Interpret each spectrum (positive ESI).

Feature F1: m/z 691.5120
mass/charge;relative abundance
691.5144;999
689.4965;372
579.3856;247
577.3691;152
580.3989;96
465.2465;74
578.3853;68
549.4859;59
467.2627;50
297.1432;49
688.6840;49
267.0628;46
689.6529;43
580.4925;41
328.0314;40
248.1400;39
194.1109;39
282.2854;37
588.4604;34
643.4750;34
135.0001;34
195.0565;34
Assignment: Ion formula probably C39H72NaO8+. Another ion of the same compound would help confirm this. RT 736 s.

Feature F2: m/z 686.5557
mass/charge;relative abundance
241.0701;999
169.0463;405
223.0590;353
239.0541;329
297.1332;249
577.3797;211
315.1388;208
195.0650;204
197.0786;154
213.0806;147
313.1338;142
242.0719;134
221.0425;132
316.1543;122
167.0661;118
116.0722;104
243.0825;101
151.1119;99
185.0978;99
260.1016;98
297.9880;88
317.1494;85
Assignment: Ion formula probably C39H76NO8+. (p = 0.80). RT 738 s.

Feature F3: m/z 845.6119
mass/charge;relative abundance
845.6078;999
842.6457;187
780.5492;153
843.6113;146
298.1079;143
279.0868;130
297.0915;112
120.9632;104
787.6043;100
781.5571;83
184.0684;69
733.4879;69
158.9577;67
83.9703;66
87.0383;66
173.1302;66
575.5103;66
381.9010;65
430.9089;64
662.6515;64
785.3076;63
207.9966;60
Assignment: Ion formula probably C48H86NaO10+. Another ion of the same compound would help confirm this. RT 745 s.

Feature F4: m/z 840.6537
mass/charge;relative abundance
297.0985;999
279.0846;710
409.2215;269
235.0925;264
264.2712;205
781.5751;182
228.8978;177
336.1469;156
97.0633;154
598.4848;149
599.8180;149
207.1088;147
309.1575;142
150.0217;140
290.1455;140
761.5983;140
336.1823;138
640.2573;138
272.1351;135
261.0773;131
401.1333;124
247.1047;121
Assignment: Ion formula probably C48H90NO10+. A better scan would help confirm this. (p = 0.77). RT 745 s.

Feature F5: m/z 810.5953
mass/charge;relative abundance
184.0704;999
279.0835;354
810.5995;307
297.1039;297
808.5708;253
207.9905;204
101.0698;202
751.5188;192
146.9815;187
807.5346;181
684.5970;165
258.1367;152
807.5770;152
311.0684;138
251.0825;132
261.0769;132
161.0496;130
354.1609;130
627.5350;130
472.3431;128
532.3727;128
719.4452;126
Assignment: Ion formula probably C46H85NO8P+. A better scan would help confirm this. RT 747 s.

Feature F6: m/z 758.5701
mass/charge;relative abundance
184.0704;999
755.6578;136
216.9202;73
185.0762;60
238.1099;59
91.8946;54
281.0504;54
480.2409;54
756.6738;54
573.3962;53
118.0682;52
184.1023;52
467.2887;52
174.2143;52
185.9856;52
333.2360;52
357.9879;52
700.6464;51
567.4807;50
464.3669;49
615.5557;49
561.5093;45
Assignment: Ion formula probably C42H81NO8P+. A better scan would help confirm this. RT 757 s.

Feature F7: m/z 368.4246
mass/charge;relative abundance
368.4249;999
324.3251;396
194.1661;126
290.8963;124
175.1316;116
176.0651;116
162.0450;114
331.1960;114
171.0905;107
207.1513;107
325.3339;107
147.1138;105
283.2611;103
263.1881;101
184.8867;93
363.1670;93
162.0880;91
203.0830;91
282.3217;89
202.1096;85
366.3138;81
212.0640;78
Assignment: Ion formula probably C25H54N+. Much of the strong signal is not assigned to this ion. RT 768 s.

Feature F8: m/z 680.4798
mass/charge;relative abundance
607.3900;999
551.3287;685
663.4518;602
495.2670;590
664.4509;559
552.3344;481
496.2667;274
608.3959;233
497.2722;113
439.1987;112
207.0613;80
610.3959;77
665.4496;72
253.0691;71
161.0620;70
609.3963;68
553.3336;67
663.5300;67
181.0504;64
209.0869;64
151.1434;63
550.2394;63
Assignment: Peaks explained: 607.3900 C38H56O4P+, 551.3287 C34H48O4P+. Ion formula probably C42H67NO4P+. (p = 0.58). RT 771 s.

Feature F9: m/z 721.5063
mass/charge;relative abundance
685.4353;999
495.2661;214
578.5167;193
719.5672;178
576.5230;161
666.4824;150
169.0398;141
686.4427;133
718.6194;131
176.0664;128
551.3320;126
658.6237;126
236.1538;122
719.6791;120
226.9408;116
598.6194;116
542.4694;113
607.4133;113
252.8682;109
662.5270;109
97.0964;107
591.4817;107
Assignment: Ion formula probably C44H70N2O4P+. Another ion of the same compound would help confirm this. RT 774 s.

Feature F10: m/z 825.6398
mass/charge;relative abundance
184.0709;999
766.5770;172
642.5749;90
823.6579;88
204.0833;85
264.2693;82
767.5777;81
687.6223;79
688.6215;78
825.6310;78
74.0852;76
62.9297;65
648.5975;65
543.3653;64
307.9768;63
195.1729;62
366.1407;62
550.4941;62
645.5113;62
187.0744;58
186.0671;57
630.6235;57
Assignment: Ion formula probably C47H90N2O7P+. RT 797 s.

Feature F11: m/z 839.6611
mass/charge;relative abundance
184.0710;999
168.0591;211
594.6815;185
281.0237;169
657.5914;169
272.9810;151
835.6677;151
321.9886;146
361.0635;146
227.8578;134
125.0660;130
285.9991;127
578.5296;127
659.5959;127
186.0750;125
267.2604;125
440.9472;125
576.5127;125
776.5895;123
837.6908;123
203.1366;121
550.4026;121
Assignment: Ion formula probably C48H92N2O7P+. A better scan would help confirm this. RT 801 s.

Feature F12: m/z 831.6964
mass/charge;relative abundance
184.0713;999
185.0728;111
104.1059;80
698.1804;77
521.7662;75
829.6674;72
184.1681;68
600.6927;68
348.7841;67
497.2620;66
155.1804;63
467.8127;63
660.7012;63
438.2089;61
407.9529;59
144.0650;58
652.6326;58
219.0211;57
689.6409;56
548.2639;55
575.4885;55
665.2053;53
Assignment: Fragment formulas: 660.7012 C45H90NO+, 184.1681 C11H22NO+, 104.1059 C5H14NO+. Probably SM 42:1;O3, C47H95N2O7P, as [M+H]+. (p = 0.75). RT 805 s.

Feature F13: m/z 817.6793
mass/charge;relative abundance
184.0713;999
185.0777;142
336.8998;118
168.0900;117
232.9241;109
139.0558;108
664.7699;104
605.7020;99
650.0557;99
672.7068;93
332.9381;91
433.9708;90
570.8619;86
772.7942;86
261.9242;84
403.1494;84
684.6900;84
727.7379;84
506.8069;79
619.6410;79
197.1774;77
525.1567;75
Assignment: Probably PC O-38:2, C46H90NO7P, as [M+NH4]+. (p = 0.75). RT 811 s.

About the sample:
Organism listed for the study: Homo sapiens
Instrument: maXis
Study design: Cultured microbial communities from cystic fibrosis sputum were grown in tubes and sectioned along an oxygen gradient. Tubes were treated with antibiotics (tobramycin) or left untreated, and sections were profiled by LC-MS.
Preparation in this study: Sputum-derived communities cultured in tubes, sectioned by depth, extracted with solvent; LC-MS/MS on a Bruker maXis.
Material: sputum culture section
Data set: 3D WinCF Tubes
Repository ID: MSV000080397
